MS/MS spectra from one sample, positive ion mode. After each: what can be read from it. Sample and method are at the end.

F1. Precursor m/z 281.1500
124.0756 <0.23> "C7H10NO+"
155.0703 <0.18> "C8H11O3+"
218.1181 <0.17> "C13H16NO2+"
234.9518 <0.55>
236.1294 <0.28>
237.1254 <0.18>
257.9677 <0.44>
263.1378 <0.23>
264.1218 <0.52>
281.1480 <1.00> "precursor"
Which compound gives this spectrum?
Tentative composition C14H21N2O4+. This scan alone may not settle the call. Confidence 0.67. Elutes at 3.5 min.

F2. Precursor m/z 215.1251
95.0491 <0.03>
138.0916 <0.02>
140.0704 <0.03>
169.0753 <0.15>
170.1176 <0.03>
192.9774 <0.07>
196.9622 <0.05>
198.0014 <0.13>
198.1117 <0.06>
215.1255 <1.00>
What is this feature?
Tentative composition C9H20NaO4+. This ion alone may not settle the call. Elutes at 3.4 min.

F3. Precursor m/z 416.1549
89.0597 <0.48> "C4H9O2+"
289.1062 <0.45> "C16H17O5+"
307.1160 <0.44>
317.1016 <0.89> "C17H17O6+"
335.1126 <0.71> "C17H19O7+"
363.1066 <0.74> "C18H19O8+"
363.1455 <0.48>
381.1143 <1.00>
382.1185 <0.43>
399.1191 <0.44>
What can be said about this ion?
Ion C18H26NO10+, likely [M+NH4]+ of C18H22O10; structure open. Confidence 0.92. Elutes at 3.4 min.

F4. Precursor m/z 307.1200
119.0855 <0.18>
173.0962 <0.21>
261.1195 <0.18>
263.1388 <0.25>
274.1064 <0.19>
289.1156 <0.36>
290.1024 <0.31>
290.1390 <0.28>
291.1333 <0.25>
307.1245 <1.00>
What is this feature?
By mass alone: 119.0855 C9H11+. Elutes at 3.5 min.

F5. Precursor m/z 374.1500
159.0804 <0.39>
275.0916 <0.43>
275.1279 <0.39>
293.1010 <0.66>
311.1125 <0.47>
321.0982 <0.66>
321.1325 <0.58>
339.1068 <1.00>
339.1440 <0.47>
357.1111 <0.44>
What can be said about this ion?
Reads as calcium adduct ion (CaC15H28NO7+). This scan alone may not settle the call. Confidence 0.79. Elutes at 3.4 min.

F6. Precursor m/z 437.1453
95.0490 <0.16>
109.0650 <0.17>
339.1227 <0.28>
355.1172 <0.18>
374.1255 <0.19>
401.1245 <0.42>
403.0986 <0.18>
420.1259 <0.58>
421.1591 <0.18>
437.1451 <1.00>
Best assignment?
Tentative composition C21H25O10+. This scan alone may not settle the call. Elutes at 3.4 min.

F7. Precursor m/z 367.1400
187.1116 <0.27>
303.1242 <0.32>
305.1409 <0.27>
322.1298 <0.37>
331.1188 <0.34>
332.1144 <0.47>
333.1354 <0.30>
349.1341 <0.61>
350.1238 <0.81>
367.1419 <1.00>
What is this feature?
Reads as calcium adduct ion (CaC15H28O6Na+). Confidence 0.61. Elutes at 3.5 min.

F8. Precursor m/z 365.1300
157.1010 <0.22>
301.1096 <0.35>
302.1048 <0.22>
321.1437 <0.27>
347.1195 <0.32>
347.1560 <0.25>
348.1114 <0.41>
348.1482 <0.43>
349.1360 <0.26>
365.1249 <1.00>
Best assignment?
Mass differences fit H2O to 347.1195. By mass alone: 157.1010 C12H13+. Elutes at 3.4 min.

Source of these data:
Source given for the study: environmental samples
Acquired on: Q Exactive
Preparation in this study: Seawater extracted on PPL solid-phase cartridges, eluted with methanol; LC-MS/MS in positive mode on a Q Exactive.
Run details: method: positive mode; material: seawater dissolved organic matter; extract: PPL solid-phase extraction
Project: Marine DOM Hawaii K-Bay Survey
